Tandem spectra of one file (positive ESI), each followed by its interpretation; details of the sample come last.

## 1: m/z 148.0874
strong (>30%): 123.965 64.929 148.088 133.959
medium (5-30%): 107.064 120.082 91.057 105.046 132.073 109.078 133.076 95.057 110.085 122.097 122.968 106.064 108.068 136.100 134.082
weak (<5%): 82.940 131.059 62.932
Ion formula probably C8H10N3+. May be an in-source fragment. Some main peaks are unassigned, so the spectrum may be mixed. Eluted at 12.2 min.

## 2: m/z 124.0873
strong (>30%): 124.087 [precursor]
medium (5-30%): 107.062 [C6H7N2+ loss of NH3] 83.061 [C4H7N2+ loss of C2H3N] 122.095 106.063 105.046 116.967
weak (<5%): 108.066 119.961
The ion is C6H10N3+. This scan alone may not settle the call. Eluted at 12.2 min.

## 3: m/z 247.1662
strong (>30%): 124.088 [C6H10N3+]
medium (5-30%): 148.088 [C8H10N3+ loss of C4H9N3] 107.061 [C6H7N2+] 125.091 165.114 [C8H13N4+ loss of C4H6N2] 212.882 230.887 194.865
weak (<5%): 245.155 189.117
Ion formula probably C12H19N6+. Eluted at 12.2 min.

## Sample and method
Source: Homo sapiens
Mass spectrometer: maXis
Preparation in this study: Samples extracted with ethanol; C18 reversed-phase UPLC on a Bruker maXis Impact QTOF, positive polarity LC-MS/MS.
Method: C18 RP-UPLC maXis Impact positive mode
Clinical group: healthy late preterm infant
Material: skin swab
Repository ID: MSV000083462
